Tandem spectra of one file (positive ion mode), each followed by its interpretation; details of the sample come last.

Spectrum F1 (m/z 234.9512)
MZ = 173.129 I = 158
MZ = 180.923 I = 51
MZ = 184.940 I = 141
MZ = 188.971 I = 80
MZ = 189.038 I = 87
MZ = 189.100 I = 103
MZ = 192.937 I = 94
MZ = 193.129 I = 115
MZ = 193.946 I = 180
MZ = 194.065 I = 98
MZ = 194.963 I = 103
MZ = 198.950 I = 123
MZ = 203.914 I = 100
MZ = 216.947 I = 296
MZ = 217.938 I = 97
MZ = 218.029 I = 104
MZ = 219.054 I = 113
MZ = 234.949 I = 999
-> Likely inorganic or metal-containing ion. This scan alone may not settle the call. Confidence 0.78. RT = 4.1 min

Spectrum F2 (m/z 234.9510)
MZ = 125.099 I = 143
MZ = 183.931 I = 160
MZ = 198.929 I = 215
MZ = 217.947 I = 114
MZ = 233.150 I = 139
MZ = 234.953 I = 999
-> Likely inorganic or metal-containing ion. This scan alone may not settle the call. Confidence 0.78. RT = 4.3 min

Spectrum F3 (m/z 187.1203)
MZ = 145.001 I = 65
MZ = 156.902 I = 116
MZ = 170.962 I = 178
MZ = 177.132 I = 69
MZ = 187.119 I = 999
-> The ion is C10H16N2Na+. Another ion of the same compound would help confirm this. RT = 4.3 min

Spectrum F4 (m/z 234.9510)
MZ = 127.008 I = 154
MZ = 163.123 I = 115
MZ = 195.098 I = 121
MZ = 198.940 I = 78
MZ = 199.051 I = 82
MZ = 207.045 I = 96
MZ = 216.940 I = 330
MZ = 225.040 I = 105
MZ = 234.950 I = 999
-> Likely inorganic or metal-containing ion. This scan alone may not settle the call. Confidence 0.78. RT = 4.0 min

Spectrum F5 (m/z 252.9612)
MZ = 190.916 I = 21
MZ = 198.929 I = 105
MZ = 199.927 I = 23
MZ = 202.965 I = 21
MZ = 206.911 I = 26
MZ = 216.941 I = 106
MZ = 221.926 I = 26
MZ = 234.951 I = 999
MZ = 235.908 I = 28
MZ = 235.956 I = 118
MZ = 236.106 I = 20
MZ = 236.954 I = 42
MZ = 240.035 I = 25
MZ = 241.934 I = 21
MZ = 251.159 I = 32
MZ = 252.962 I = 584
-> Likely inorganic or metal-containing ion. Confidence 0.80. RT = 4.0 min

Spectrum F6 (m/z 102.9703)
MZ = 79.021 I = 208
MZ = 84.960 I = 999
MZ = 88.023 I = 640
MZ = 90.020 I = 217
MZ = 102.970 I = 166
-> Likely inorganic or metal-containing ion. This scan alone may not settle the call. Confidence 0.78. RT = 4.3 min

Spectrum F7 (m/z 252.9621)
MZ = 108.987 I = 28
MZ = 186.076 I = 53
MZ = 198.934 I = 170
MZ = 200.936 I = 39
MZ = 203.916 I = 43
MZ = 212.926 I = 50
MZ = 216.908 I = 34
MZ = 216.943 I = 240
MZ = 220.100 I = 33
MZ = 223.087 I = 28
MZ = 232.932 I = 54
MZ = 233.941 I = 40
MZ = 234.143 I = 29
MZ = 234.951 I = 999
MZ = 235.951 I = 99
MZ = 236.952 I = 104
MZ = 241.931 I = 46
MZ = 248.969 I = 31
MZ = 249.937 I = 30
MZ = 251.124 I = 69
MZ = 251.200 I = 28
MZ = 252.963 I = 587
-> Likely inorganic or metal-containing ion. Confidence 0.80. RT = 4.3 min

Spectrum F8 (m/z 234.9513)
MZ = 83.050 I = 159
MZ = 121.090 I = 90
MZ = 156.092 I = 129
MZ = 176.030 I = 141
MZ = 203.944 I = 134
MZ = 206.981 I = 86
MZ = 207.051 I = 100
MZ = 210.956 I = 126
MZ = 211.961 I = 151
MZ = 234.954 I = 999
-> Likely inorganic or metal-containing ion. This scan alone may not settle the call. Confidence 0.78. RT = 4.1 min

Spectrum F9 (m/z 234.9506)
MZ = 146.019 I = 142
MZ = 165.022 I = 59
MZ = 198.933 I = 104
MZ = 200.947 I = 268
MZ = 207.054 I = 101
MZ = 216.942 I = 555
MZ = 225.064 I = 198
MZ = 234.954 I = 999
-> Likely inorganic or metal-containing ion. This scan alone may not settle the call. Confidence 0.78. RT = 4.2 min

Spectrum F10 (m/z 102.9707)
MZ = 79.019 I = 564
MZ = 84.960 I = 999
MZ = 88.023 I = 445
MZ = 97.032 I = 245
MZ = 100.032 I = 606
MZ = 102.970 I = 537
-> Likely inorganic or metal-containing ion. This scan alone may not settle the call. Confidence 0.76. RT = 4.0 min

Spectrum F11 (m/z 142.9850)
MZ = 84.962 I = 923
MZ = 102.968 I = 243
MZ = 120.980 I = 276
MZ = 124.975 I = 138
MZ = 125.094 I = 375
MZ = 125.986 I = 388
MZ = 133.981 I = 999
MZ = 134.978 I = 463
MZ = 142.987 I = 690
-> Likely inorganic or metal-containing ion. Confidence 0.80. RT = 4.3 min

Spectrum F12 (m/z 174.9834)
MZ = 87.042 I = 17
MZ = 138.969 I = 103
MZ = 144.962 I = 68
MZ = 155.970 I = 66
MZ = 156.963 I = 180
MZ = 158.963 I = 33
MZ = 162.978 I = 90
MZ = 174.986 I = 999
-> Likely inorganic or metal-containing ion. This scan alone may not settle the call. Confidence 0.78. RT = 4.0 min

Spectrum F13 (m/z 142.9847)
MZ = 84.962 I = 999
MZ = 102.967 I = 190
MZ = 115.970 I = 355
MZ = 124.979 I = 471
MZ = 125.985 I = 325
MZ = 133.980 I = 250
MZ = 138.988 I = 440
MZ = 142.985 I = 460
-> Likely inorganic or metal-containing ion. Confidence 0.80. RT = 4.2 min

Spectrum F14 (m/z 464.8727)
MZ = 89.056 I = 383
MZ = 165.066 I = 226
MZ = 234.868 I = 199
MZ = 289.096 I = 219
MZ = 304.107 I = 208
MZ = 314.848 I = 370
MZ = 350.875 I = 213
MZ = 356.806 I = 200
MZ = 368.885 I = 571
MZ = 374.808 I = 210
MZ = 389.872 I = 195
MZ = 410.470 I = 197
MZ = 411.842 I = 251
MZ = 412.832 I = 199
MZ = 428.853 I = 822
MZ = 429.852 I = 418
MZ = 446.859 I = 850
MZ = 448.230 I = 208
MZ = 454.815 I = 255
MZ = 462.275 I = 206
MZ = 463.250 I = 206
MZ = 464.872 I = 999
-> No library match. Formula: undetermined. Losses from the precursor: H2O to 446.859, 2 H2O to 428.853. RT = 4.0 min

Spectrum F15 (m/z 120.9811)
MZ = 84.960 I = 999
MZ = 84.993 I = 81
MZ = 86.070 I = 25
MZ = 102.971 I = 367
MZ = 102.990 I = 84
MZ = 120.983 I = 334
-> Likely inorganic or metal-containing ion. This scan alone may not settle the call. Confidence 0.71. RT = 4.1 min

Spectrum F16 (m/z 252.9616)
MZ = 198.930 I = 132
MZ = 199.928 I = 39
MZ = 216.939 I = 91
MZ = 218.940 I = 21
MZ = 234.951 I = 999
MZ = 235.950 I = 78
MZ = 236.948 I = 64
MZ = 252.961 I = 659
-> Likely inorganic or metal-containing ion. Confidence 0.80. RT = 3.1 min

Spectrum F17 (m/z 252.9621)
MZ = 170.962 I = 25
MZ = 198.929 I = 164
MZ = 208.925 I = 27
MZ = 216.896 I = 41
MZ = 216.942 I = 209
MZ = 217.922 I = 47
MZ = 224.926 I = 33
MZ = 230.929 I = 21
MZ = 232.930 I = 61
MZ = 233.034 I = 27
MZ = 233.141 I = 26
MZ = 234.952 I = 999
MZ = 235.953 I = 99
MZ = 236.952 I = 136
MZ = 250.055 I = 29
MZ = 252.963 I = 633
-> Likely inorganic or metal-containing ion. Confidence 0.80. RT = 4.0 min

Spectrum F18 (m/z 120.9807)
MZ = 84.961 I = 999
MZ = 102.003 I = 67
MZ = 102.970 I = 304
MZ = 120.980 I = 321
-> Reads as calcium adduct ion (CaCH5O4+). This scan alone may not settle the call. Confidence 0.80. RT = 4.2 min

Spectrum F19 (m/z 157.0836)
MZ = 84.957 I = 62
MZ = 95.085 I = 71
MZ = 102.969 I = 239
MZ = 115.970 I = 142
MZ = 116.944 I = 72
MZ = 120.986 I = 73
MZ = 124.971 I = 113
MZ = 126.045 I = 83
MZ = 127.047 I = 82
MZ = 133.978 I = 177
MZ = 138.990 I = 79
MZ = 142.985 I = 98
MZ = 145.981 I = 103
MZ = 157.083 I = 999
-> Tentative composition C6H14NaO3+. This scan alone may not settle the call. RT = 4.0 min

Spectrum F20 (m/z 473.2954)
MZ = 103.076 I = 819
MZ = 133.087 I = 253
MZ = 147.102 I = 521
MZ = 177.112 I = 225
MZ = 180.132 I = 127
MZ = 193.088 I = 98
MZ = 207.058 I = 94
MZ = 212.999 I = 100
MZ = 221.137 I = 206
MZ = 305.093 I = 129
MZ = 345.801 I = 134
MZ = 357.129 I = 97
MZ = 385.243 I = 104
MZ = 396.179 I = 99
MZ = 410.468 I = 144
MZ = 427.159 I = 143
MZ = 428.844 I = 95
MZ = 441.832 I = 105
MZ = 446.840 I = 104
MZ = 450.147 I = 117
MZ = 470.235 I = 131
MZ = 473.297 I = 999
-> Tentative composition C21H45O11+. Confidence 0.68. RT = 3.0 min.
Peak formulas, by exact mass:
- 103.076 C5H11O2+
- 133.087 C6H13O3+
- 147.102 C7H15O3+
- 177.112 C8H17O4+
- 193.088 C11H13O3+
- 221.137 C10H21O5+
- 385.243 C17H37O9+ (loss of C4H8O2)
- 473.297 precursor
Ranked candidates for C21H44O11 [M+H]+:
- COCCOCCOCCOCCOCCOCCOCCOCCOCCOCCO, p=0.38
- CC(O)COCCOCCOCCOCCOCCOCCOCCOCCOCCO, p=0.09
- COCCOCCOCCOCCOCC(O)COCCOCCOCCOCCOC, p=0.06
- other, p=0.47

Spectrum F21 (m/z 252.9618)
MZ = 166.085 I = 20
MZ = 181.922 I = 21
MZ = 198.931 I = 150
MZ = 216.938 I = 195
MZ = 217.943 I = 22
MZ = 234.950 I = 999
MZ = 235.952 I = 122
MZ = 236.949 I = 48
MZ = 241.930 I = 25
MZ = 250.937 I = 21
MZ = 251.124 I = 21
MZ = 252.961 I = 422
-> Likely inorganic or metal-containing ion. Confidence 0.80. RT = 3.0 min

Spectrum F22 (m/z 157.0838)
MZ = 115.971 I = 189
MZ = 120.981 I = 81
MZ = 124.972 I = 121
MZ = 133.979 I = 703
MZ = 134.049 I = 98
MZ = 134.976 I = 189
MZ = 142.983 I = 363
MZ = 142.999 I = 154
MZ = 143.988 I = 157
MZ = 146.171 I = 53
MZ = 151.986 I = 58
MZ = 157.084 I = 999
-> Likely inorganic or metal-containing ion. Confidence 0.80. RT = 4.4 min

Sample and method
Organism: Homo sapiens
Mass spectrometer: maXis
Sample metadata: clinical group: healthy; material: facial skin swab; method: C18 reverse phase, ESI positive, maXis; extract: ethanol-water 1:1
Dataset: Shiseido skin samples
Tags: skin, beauty products
Repository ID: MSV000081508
